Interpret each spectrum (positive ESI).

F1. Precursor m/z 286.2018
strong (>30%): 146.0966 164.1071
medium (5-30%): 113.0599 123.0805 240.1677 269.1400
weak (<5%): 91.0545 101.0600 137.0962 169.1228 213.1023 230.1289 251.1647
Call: Best ion formula, uncertain: C15H28NO4+. Elutes at 5.7 min.
Peak formulas, by exact mass: 169.1228 = C10H17O2+ loss of C5H11NO2 | 146.0966 = C10H12N+ loss of C5H16O4 | 123.0805 = C8H11O+ loss of C7H17NO3 | 113.0599 = C6H9O2+ loss of C9H19NO2 | 101.0600 = C5H9O2+ loss of C10H19NO2

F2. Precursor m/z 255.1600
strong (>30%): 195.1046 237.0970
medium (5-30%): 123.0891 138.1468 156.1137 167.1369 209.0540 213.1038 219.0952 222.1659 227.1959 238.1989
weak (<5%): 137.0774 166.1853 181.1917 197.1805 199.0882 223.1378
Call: Best ion formula, uncertain: C14H23O4+. A better scan would help confirm this. Much of the strong signal is not assigned to this ion. Elutes at 5.2 min.

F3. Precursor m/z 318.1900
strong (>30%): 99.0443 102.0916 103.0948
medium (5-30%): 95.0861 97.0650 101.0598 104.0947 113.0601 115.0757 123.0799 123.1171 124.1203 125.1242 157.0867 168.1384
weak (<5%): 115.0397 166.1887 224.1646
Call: Best ion formula, uncertain: C15H28NO6+. Elutes at 5.0 min.
Peak formulas, by exact mass: 224.1646 = C13H22NO2+ loss of C2H6O4 | 168.1384 = C10H18NO+ loss of C5H10O5 | 157.0867 = C8H13O3+ loss of C7H15NO3 | 123.1171 = C9H15+ loss of C6H13NO6 | 123.0799 = C8H11O+ loss of C7H17NO5 | 115.0757 = C6H11O2+ | 115.0397 = C5H7O3+ | 113.0601 = C6H9O2+ | 101.0598 = C5H9O2+ | 99.0443 = C5H7O2+ | 97.0650 = C6H9O+ | 95.0861 = C7H11+

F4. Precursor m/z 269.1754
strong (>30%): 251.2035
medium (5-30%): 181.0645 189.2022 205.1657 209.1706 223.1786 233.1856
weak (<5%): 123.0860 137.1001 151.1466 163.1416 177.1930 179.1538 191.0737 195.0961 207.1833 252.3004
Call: Composition C15H25O4+; not identified further. A better scan would help confirm this. Much of the strong signal is not assigned to this ion. Elutes at 5.6 min.

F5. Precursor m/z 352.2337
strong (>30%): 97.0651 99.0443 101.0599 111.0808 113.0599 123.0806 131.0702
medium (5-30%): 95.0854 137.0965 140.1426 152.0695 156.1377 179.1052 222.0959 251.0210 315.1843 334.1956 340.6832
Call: By mass alone: 137.0965 C9H13O+, 111.0808 C7H11O+, 99.0443 C5H7O2+, 97.0651 C6H9O+, 95.0854 C7H11+. Ranked ion formulas (unconfirmed): C16H34NO7+ (score 0.39, explains 64%). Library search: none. Elutes at 4.7 min.

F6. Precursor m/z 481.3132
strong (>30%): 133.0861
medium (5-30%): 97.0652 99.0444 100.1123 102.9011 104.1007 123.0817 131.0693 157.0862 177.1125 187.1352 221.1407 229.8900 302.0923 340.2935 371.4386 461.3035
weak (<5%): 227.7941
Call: By mass alone: 100.1123 C6H14N+, 99.0444 C5H7O2+, 97.0652 C6H9O+. No confident formula. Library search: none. Elutes at 4.7 min.

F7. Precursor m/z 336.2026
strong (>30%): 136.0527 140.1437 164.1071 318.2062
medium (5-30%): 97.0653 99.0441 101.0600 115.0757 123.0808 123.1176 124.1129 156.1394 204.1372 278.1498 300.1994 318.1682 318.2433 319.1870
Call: Best ion formula, uncertain: C15H30NO7+. The call may need more than this one scan. Elutes at 5.5 min.
Peak formulas, by exact mass: 164.1071 = C10H14NO+ loss of C5H16O6 | 156.1394 = C9H18NO+ loss of C6H12O6 | 136.0527 = C8H8O2+• | 123.1176 = C9H15+ | 123.0808 = C8H11O+ | 115.0757 = C6H11O2+ | 101.0600 = C5H9O2+ | 99.0441 = C5H7O2+ | 97.0653 = C6H9O+

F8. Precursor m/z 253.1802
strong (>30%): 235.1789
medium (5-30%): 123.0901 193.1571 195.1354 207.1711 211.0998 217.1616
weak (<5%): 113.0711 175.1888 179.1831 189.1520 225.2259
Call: Composition C15H25O3+; not identified further. A better scan would help confirm this. Much of the strong signal is not assigned to this ion. Elutes at 5.7 min.

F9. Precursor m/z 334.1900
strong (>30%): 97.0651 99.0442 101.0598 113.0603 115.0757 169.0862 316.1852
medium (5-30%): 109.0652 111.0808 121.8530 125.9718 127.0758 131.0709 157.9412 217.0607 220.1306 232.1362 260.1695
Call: By mass alone: 131.0709 C6H11O3+, 127.0758 C7H11O2+, 115.0757 C6H11O2+, 113.0603 C6H9O2+, 111.0808 C7H11O+, 109.0652 C7H9O+, 97.0651 C6H9O+. No confident formula. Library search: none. Elutes at 5.1 min.

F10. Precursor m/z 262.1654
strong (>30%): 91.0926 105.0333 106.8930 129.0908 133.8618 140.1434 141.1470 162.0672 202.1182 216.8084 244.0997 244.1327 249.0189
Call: Best ion formula, uncertain: C12H24NO5+. The call may need more than this one scan. Elutes at 4.6 min.

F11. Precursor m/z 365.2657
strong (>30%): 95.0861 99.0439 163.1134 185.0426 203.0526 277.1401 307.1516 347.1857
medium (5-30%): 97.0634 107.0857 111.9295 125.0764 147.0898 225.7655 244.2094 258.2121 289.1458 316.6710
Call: By mass alone: 107.0857 C8H11+, 95.0861 C7H11+. No confident formula. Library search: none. Elutes at 5.0 min.

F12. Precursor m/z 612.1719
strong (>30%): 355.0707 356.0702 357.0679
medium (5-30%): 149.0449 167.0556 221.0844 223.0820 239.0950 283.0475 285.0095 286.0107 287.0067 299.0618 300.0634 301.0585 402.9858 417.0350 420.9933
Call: Best ion formula, uncertain: C30H30NO13+. Class: Carboxylic acids and derivatives. This ion alone may not settle the call. Elutes at 5.4 min.
Peak formulas, by exact mass: 417.0350 = C18H11NO11+• | 357.0679 = C11H17O13+ | 356.0702 = C22H12O5+• | 355.0707 = C18H13NO7+• | 301.0585 = C15H11NO6+• | 299.0618 = C9H15O11+ | 285.0095 = C7H9O12+ | 239.0950 = C15H13NO2+• | 223.0820 = C8H15O7+ | 221.0844 = C15H11NO+• | 167.0556 = C5H11O6+ | 149.0449 = C5H9O5+

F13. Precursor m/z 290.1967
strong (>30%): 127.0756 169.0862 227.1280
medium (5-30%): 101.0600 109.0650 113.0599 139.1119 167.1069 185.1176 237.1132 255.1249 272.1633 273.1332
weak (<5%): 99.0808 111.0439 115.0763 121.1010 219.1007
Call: Best ion formula, uncertain: C14H28NO5+. Elutes at 5.2 min.

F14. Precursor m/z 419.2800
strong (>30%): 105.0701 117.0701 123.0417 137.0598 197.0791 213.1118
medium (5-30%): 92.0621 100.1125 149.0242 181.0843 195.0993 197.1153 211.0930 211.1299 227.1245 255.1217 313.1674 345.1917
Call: Best ion formula, uncertain: C25H39O5+. Elutes at 5.2 min.
Peak formulas, by exact mass: 213.1118 = C11H17O4+ | 149.0242 = C8H5O3+ | 137.0598 = C8H9O2+ | 117.0701 = C9H9+ | 105.0701 = C8H9+ | 92.0621 = C7H8+•

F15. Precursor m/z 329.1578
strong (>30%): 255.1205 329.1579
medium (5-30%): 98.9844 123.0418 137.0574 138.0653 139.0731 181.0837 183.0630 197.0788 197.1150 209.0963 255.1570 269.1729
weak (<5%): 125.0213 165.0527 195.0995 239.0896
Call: Losses from the precursor: C2H2O3 to 255.1570, C5H8O4 to 197.1150. No confident formula. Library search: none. Elutes at 5.0 min.

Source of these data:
Organism or sample type: Homo sapiens
MS platform: LTQ Orbitrap Velos
Treatment: icMERS-CoV infection
Method: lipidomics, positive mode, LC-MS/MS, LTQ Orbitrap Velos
Time: 48 h
Material: primary human airway epithelial cells
Extract: MPLEx chloroform/methanol, lipid phase
Title: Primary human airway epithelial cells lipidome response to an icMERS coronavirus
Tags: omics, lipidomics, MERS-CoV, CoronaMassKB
